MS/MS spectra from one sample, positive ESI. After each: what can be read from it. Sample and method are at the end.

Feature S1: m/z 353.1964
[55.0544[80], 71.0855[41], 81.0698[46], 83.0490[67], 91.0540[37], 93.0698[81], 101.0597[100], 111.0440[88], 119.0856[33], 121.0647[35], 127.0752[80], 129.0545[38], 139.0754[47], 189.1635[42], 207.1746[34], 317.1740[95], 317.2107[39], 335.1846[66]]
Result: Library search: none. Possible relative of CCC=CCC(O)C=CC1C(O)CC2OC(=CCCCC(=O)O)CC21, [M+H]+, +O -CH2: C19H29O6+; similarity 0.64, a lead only. Candidate ion formulas, none certain: C19H29O6+ (score 0.90, explains 96%). Assuming C19H29O6+: assigned ions: 335.1846 C19H27O5+, 317.1740 C19H25O4+, 207.1746 C14H23O+, 189.1635 C14H21+, 139.0754 C8H11O2+, 129.0545 C6H9O3+, 127.0752 C7H11O2+, 121.0647 C8H9O+, 119.0856 C9H11+, 111.0440 C6H7O2+, 101.0597 C5H9O2+, 93.0698 C7H9+, 91.0540 C7H7+, 83.0490 C5H7O+, 81.0698 C6H9+, 71.0855 C5H11+, 55.0544 C4H7+. Losses from the precursor: H2O to 335.1846, 2 H2O to 317.1740. It comes off at 330 s.

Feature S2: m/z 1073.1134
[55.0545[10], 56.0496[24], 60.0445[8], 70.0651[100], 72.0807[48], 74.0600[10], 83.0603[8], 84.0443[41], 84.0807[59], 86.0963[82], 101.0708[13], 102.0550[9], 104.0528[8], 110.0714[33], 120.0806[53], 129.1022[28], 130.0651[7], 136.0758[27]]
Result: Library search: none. No confident formula. Low-mass fragments fit 136.0758 C8H10NO+, 130.0651 C9H8N+, 129.1022 C6H13N2O+, 120.0806 C8H10N+, 102.0550 C4H8NO2+, 101.0708 C4H9N2O+, 86.0963 C5H12N+, 84.0807 C5H10N+, 84.0443 C4H6NO+, 83.0603 C4H7N2+, 74.0600 C3H8NO+, 72.0807 C4H10N+, 70.0651 C4H8N+, 60.0445 C2H6NO+, 56.0496 C3H6N+, 55.0545 C4H7+. Possible markers: 136.0758 (tyrosine immonium), 120.0806 (phenylalanine immonium), 86.0963 (leucine or isoleucine immonium). It comes off at 330 s.

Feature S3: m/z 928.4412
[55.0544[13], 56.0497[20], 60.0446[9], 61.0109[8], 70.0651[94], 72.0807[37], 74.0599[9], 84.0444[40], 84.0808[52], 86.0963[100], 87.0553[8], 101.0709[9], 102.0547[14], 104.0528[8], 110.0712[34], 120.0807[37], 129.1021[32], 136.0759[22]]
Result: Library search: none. No confident formula. Low-mass fragments fit 136.0759 C8H10NO+, 129.1021 C6H13N2O+, 120.0807 C8H10N+, 110.0712 C5H8N3+, 102.0547 C4H8NO2+, 101.0709 C4H9N2O+, 87.0553 C3H7N2O+, 86.0963 C5H12N+, 84.0808 C5H10N+, 84.0444 C4H6NO+, 74.0599 C3H8NO+, 72.0807 C4H10N+, 70.0651 C4H8N+, 60.0446 C2H6NO+, 56.0497 C3H6N+, 55.0544 C4H7+. Possible markers: 136.0759 (tyrosine immonium), 120.0807 (phenylalanine immonium), 110.0712 (histidine immonium). It comes off at 333 s.

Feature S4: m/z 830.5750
[70.0651[16] C4H8N+, 72.0809[7] C4H10N+, 84.0442[9] C4H6NO+, 84.0807[15] C5H10N+, 86.0964[19] C5H12N+, 110.0711[7], 129.1022[8], 159.1168[6] C12H15+, 197.1318[8] C15H17+, 213.1635[8] C16H21+, 243.1373[19] C16H19O2+, 307.2416[19] C23H31+, 335.2357[21] C24H31O+, 353.2467[58] C24H33O2+, 371.2574[29] C24H35O3+, 389.2675[42] C24H37O4+, 407.2781[100] C24H39O5+, 424.3067[14] C24H42NO5+]
Result: Ion C48H80NO10+, likely [2M+NH4]+ of C24H38O5; structure open. Another ion of the same compound would help confirm this. It comes off at 346 s.

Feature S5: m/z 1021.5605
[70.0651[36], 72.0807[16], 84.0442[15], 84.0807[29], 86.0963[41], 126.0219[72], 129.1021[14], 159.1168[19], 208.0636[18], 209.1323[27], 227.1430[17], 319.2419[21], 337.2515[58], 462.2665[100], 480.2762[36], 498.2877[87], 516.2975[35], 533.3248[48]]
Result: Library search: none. No confident formula. Low-mass fragments fit 159.1168 C12H15+, 129.1021 C6H13N2O+, 86.0963 C5H12N+, 84.0807 C5H10N+, 84.0442 C4H6NO+, 72.0807 C4H10N+, 70.0651 C4H8N+. Possible markers: 86.0963 (leucine or isoleucine immonium), 84.0807 (lysine or pipecolate immonium), 84.0442 (glutamate or glutamine fragment). It comes off at 366 s.

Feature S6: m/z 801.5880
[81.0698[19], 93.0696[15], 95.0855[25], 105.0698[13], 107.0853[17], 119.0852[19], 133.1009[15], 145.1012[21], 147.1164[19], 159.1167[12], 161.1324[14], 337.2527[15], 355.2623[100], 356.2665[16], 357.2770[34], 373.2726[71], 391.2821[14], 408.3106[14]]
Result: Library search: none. No confident formula. Low-mass fragments fit 161.1324 C12H17+, 159.1167 C12H15+, 147.1164 C11H15+, 145.1012 C11H13+, 133.1009 C10H13+, 119.0852 C9H11+, 107.0853 C8H11+, 105.0698 C8H9+, 95.0855 C7H11+, 93.0696 C7H9+, 81.0698 C6H9+. It comes off at 409 s.

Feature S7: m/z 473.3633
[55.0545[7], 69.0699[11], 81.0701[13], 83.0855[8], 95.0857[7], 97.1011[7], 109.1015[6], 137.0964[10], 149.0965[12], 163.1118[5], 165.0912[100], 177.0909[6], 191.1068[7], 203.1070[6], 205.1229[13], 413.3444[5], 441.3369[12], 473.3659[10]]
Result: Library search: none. Candidate ion formulas, none certain: C30H49O4+ (score 0.79, explains 96%). Assuming C30H49O4+: fragment formulas: 441.3369 C29H45O3+, 205.1229 C13H17O2+, 203.1070 C13H15O2+, 191.1068 C12H15O2+, 177.0909 C11H13O2+, 165.0912 C10H13O2+, 163.1118 C11H15O+, 149.0965 C10H13O+, 137.0964 C9H13O+, 109.1015 C8H13+, 97.1011 C7H13+, 95.0857 C7H11+, 83.0855 C6H11+, 81.0701 C6H9+, 69.0699 C5H9+, 55.0545 C4H7+. Losses from the precursor: CH4O to 441.3369. It comes off at 549 s.

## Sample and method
Source: Mus musculus
Acquired on: Q Exactive
Data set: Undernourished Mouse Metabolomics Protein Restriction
